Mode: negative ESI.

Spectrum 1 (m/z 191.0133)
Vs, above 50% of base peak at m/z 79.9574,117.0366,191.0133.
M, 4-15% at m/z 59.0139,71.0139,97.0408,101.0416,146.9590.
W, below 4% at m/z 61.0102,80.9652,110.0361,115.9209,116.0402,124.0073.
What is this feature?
Best ion formula, uncertain: C5H7N2O4S-. The spectrum may be mixed. Eluted at 2.3 min. Energy setting: 77.

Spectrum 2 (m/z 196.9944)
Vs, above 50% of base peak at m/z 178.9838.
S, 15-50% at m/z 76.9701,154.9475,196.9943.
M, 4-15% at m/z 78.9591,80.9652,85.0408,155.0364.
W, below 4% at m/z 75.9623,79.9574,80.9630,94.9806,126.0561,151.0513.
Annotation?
Reads as inorganic or metal-containing ion. Estimated probability 0.80. Eluted at 2.2 min. Energy setting: 77.

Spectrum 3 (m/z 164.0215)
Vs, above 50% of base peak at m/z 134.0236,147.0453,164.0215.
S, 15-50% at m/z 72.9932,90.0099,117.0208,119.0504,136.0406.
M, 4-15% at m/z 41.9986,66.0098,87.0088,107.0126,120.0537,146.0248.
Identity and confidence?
Composition C5H2N5O2-; not identified further. Eluted at 2.3 min. Energy setting: 77.

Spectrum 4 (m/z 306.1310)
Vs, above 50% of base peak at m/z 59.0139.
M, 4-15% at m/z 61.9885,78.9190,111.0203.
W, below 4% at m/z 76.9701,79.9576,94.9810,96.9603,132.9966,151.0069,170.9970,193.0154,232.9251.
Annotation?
Tentative formulas, best first: C11H20N3O7- (score 0.19, explains 48%). Low-mass fragments fit 59.0139 C2H3O2-. Eluted at 2.3 min. Energy setting: 77.

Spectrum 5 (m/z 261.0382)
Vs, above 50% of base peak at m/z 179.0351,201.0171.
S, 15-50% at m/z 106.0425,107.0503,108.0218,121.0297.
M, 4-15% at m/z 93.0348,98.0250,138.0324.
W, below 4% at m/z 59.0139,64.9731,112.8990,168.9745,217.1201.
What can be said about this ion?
Tentative formulas, best first: C11H8F3O4- (score 0.29, explains 80%). Mass differences fit C2H4O2 to 201.0171. Low-mass fragments fit 107.0503 C7H7O-, 98.0250 C4H4NO2-, 93.0348 C6H5O-. Eluted at 2.3 min. Energy setting: 77.

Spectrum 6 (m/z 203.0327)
Vs, above 50% of base peak at m/z 121.0296 [C7H5O2- (C2H3NaO2 lost)].
M, 4-15% at m/z 59.0139 [C2H3O2-].
W, below 4% at m/z 49.0435,52.9879,57.0449,97.9520,166.9361.
Best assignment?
Likely formula C8H8O2 ([M-H+HCOONa]-, ion C9H8NaO4-). This ion alone may not settle the call. Estimated probability 0.84. The spectrum may be mixed. Eluted at 2.4 min. Energy setting: 77.

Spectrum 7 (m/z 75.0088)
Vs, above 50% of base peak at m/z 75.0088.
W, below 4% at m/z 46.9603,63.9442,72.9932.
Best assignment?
Likely formula C2H4O3 ([M-H]-, ion C2H3O3-). Eluted at 2.3 min. Energy setting: 77.

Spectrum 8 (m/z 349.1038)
Vs, above 50% of base peak at m/z 121.0296 [C7H5O2-].
M, 4-15% at m/z 61.9884.
W, below 4% at m/z 146.9657,184.0618,227.0674.
Annotation?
Best ion formula, uncertain: C16H17N2O7-. Estimated probability 0.52. Eluted at 2.3 min. Energy setting: 77.

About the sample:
Organism or sample type: Mus musculus
Acquired on: Thermo orbitrap exploris 240
Time: 24 h
Material: differentiated brown adipocytes
Genotype: control (empty vector)
Treatment: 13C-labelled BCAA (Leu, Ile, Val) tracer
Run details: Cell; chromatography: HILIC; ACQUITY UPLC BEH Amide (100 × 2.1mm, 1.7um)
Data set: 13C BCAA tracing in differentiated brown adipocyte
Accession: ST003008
